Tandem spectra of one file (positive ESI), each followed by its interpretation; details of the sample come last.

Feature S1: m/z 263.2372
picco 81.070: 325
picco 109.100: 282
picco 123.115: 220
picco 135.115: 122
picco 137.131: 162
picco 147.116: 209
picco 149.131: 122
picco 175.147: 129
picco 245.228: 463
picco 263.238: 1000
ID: The ion is C18H31O+. Possibly formed in the source. Retention 603 s.

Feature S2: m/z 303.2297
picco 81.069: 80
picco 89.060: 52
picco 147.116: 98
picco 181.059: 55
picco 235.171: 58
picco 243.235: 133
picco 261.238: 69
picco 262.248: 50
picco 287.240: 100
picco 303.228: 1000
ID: Ion formula probably C18H32NaO2+. This scan alone may not settle the call. Retention 603 s.

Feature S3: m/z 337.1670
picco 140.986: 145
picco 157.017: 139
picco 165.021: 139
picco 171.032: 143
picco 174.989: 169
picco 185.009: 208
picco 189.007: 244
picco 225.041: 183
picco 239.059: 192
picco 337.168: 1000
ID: Reads as metal adduct ion. This scan alone may not settle the call. Retention 603 s.

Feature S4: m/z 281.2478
picco 81.070: 280 C6H9+
picco 83.086: 668 C6H11+ (loss of C12H22O2)
picco 95.086: 299 C7H11+ (loss of C11H22O2)
picco 97.101: 738 C7H13+ (loss of C11H20O2)
picco 109.102: 394 C8H13+ (loss of C10H20O2)
picco 111.117: 686 C8H15+ (loss of C10H18O2)
picco 133.101: 253 C10H13+ (loss of C8H20O2)
picco 245.227: 732 C18H29+ (loss of 2 H2O)
picco 263.238: 1000 C18H31O+ (loss of H2O)
picco 264.241: 252
ID: Likely formula C18H32O2 ([M+H]+, ion C18H33O2+). Class: Fatty Acyls. Retention 604 s.

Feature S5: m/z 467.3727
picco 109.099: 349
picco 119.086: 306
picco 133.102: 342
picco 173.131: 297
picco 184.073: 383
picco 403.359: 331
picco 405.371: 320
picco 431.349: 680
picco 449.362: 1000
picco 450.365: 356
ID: Neutral losses: H2O to 449.362. No confident formula. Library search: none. Retention 609 s.

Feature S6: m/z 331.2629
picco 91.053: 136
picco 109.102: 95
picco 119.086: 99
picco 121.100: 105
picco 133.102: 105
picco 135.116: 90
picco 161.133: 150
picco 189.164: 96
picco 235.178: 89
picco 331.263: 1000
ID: The ion is C22H35O2+. Retention 611 s.

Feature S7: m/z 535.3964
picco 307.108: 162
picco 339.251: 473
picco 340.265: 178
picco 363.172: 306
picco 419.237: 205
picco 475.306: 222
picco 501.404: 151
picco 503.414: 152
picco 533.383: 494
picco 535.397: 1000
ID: Ion formula probably C30H56NaO6+. This scan alone may not settle the call. Retention 614 s.

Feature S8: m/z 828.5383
picco 86.096: 41 C5H12N+
picco 124.999: 54
picco 184.074: 1000
picco 185.075: 51
picco 810.533: 20
picco 828.536: 118 C44H79NO11P+ precursor
ID: Probably PC 36:5;O3, C44H78NO11P, as [M+H]+. Retention 616 s.

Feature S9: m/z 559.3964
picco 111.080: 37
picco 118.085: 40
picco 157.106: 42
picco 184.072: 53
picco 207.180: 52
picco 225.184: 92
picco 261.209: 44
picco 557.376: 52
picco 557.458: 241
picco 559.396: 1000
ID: Ion formula probably C32H56NaO6+. This ion alone may not settle the call. Retention 619 s.

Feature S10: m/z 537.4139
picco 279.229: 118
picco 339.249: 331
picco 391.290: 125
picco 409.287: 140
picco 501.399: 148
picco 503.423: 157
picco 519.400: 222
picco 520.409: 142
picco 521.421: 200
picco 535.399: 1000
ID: Ion formula probably C32H57O6+. This scan alone may not settle the call. Retention 619 s.

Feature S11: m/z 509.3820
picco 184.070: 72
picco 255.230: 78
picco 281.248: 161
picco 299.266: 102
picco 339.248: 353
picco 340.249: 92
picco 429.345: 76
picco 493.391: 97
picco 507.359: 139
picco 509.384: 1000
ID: Ion formula probably C30H53O6+. This scan alone may not settle the call. Retention 620 s.

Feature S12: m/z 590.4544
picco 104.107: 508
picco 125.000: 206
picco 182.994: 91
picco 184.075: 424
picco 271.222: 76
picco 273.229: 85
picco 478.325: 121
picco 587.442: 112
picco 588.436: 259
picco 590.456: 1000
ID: Ion formula probably C32H65NO6P+. Retention 621 s.

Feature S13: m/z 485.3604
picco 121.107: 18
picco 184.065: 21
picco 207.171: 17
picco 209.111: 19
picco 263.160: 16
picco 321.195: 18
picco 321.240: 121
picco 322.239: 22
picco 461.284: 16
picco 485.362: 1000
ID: No confident formula. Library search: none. Retention 623 s.

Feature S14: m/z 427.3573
picco 83.085: 93 C6H11+
picco 111.114: 97
picco 137.094: 119
picco 165.092: 1000 C10H13O2+
picco 166.096: 133
picco 184.075: 280
picco 189.096: 96
picco 205.119: 172
picco 357.283: 93
picco 427.359: 633 C29H47O2+ precursor
ID: Likely formula C29H46O2 ([M+H]+, ion C29H47O2+). Class: Prenol lipids. Retention 623 s.
Structure candidates for C29H46O2 [M+H]+, most likely first: 0.21 CC(C)=CCCC(C)=CCCC(C)CCCC1(C)CCc2c(C)c(O)c(C)c(C)c2O1; 0.05 Cc1c(C)c2c(c(C)c1O)CCC(C)(CCCC(C)CC=CC(C)C=CCC(C)C)O2; 0.03 CC(C)=CCCC(C)CCCC(C)=CCCC1(C)CCc2c(C)c(O)c(C)c(C)c2O1 (in silico); 0.71 something else

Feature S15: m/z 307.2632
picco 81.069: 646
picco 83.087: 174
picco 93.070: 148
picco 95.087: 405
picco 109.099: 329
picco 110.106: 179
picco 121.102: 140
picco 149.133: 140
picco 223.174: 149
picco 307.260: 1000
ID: Fragments with one fitting formula: 93.070 C7H9+. No confident formula. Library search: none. Retention 624 s.

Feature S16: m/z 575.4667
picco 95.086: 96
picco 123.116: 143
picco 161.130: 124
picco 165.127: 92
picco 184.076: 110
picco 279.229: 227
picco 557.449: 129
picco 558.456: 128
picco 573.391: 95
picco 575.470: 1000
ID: Fragments with one fitting formula: 165.127 C11H17O+, 95.086 C7H11+. No confident formula. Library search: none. Retention 627 s.

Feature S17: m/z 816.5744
picco 124.999: 51 C2H6O4P+
picco 184.073: 1000
picco 185.077: 71
picco 778.537: 93
picco 779.542: 56
picco 780.554: 88 C44H79NO8P+ (loss of 2 H2O)
picco 781.558: 46
picco 796.550: 124
picco 798.563: 122 C44H81NO9P+ (loss of H2O)
picco 799.566: 69
ID: Likely formula C44H82NO10P ([M+H]+, ion C44H83NO10P+). Class: Glycerophospholipids. Retention 628 s.
Structure candidates for C44H82NO10P [M+H]+, most likely first: 0.06 CCCCCCCCCCCCCCC=COC(COC(=O)CCCCCCC1C(=O)CC(O)C1C=CC(O)CCCCC)COP(=O)([O-])OCC[N+](C)(C)C; 0.04 CCCCCCCCCCCCCCC=COCC(COP(=O)([O-])OCC[N+](C)(C)C)OC(=O)CCCCCCC1C(O)CC(=O)C1C=CC(O)CCCCC; 0.90 something else

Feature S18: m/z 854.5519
picco 86.096: 69 C5H12N+
picco 125.000: 58 C2H6O4P+
picco 146.982: 37
picco 184.074: 1000
picco 185.077: 40
picco 669.470: 111 C34H70O10P+ (loss of C12H11NO)
picco 670.475: 61
picco 671.484: 82 C34H72O10P+ (loss of C12H9NO)
picco 852.536: 220
picco 854.554: 237 C46H81NO11P+ precursor
ID: Ion formula probably C46H81NO11P+. Retention 631 s.

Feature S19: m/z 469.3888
picco 83.085: 151 C6H11+
picco 85.028: 200 C4H5O2+
picco 291.232: 269
picco 349.348: 159
picco 367.360: 195
picco 397.348: 144 C28H45O+ (loss of H8O4)
picco 415.358: 1000 C28H47O2+ (loss of 3 H2O)
picco 416.360: 280
picco 433.367: 865 C28H49O3+ (loss of 2 H2O)
picco 434.368: 331
ID: Ion formula probably C28H53O5+. Retention 636 s.

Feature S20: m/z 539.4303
picco 101.060: 203 C5H9O2+
picco 129.055: 224 C6H9O3+
picco 223.171: 260
picco 343.262: 213
picco 379.283: 175 C23H39O4+ (loss of C9H20O2)
picco 391.357: 283 C26H47O2+ (loss of C6H12O4)
picco 503.410: 644 C32H55O4+ (loss of 2 H2O)
picco 504.413: 217
picco 521.421: 1000 C32H57O5+ (loss of H2O)
picco 522.421: 444
ID: Ion formula probably C32H59O6+. Retention 636 s.
Structure candidates for C32H58O6 [M+H]+, most likely first: 0.10 13,20-dioxodotriacontanedioic acid, O=C(O)CCCCCCCCCCCC(=O)CCCCCCC(=O)CCCCCCCCCCCC(=O)O; 0.90 something else

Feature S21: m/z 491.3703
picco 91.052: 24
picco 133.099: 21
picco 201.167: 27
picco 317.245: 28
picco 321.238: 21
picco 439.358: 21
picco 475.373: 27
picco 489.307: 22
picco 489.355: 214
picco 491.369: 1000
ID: Ion formula probably C28H52NaO5+. This scan alone may not settle the call. Retention 636 s.

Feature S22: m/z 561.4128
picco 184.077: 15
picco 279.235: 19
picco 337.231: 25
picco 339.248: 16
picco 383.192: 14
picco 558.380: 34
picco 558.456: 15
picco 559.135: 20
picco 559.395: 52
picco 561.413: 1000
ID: Ion formula probably C32H58NaO6+. This ion alone may not settle the call. Retention 637 s.

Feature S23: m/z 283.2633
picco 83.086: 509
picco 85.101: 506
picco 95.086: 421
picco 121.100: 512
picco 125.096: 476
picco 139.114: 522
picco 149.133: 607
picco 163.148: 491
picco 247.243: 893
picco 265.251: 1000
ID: The ion is C18H35O2+. This scan alone may not settle the call. Retention 641 s.

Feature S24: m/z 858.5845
picco 86.096: 29
picco 124.999: 86 C2H6O4P+
picco 184.073: 1000
picco 185.077: 72
picco 840.577: 31
picco 842.590: 24
picco 854.557: 28
picco 855.564: 27
picco 856.570: 128
picco 858.584: 132 C46H85NO11P+ precursor
ID: Ion formula probably C46H85NO11P+. This scan alone may not settle the call. Retention 641 s.

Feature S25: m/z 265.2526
picco 81.069: 184 C6H9+ (loss of C12H24O)
picco 83.085: 176 C6H11+ (loss of C12H22O)
picco 95.086: 170 C7H11+ (loss of C11H22O)
picco 97.101: 124 C7H13+ (loss of C11H20O)
picco 109.101: 94 C8H13+ (loss of C10H20O)
picco 121.101: 102 C9H13+ (loss of C9H20O)
picco 135.117: 214 C10H15+ (loss of C8H18O)
picco 149.132: 115 C11H17+ (loss of C7H16O)
picco 247.244: 377
picco 265.254: 1000 C18H33O+ precursor
ID: The ion is C18H33O+. Class: Fatty Acyls. Retention 644 s.

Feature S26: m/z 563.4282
picco 132.066: 28
picco 165.093: 43
picco 247.167: 46 C14H24NaO2+
picco 265.254: 39 C18H33O+
picco 283.265: 28
picco 339.251: 483 C18H36NaO4+
picco 340.254: 121
picco 560.402: 22
picco 561.413: 121
picco 563.428: 1000 C32H60NaO6+ precursor
ID: Ion formula probably C32H60NaO6+. Retention 648 s.

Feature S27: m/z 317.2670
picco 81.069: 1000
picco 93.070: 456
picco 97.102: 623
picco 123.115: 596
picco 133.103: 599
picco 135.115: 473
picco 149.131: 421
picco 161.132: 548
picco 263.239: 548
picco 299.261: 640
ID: Fragments with one fitting formula: 93.070 C7H9+. No confident formula. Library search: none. Retention 649 s.

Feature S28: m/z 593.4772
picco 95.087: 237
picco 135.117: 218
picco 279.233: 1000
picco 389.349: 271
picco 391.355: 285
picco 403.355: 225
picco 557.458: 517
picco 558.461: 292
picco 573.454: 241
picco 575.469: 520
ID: The ion is C36H65O6+. Retention 653 s.

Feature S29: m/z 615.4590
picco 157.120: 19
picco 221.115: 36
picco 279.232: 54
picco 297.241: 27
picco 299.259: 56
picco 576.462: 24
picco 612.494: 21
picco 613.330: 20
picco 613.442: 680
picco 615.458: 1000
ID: Ion formula probably C36H64NaO6+. Retention 654 s.

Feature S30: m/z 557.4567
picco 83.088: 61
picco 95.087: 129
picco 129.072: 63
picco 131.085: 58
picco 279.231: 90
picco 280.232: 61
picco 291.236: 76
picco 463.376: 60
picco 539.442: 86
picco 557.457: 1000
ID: Ion formula probably C36H61O4+. Retention 656 s.

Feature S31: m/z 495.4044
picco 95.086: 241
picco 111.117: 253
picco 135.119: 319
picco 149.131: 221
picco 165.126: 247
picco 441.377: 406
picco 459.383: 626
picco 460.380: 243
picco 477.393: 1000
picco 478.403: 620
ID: The ion is C30H55O5+. Retention 659 s.

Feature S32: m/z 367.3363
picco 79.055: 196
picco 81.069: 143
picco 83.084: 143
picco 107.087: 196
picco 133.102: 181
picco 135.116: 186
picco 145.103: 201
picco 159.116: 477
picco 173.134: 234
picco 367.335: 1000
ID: The ion is C27H43+. This scan alone may not settle the call. Retention 662 s.

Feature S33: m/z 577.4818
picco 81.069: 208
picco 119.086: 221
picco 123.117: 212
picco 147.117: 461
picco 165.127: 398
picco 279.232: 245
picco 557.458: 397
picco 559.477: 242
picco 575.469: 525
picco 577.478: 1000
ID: Fragments with one fitting formula: 165.127 C11H17O+, 147.117 C11H15+, 123.117 C9H15+, 119.086 C9H11+. Ranked ion formulas (unconfirmed): C36H65O5+ 0.30. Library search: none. Retention 666 s.

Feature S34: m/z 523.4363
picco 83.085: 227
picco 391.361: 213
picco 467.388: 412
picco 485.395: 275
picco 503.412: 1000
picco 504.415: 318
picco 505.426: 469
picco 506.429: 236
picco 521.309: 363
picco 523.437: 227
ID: Ion formula probably C32H59O5+. Retention 668 s.

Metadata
Species: Homo sapiens
Mass spectrometer: maXis 4G
Preparation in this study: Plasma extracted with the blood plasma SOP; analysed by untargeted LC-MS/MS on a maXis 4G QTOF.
Material: blood plasma
Clinical group: healthy
Study: Nobel twin study blood plasma
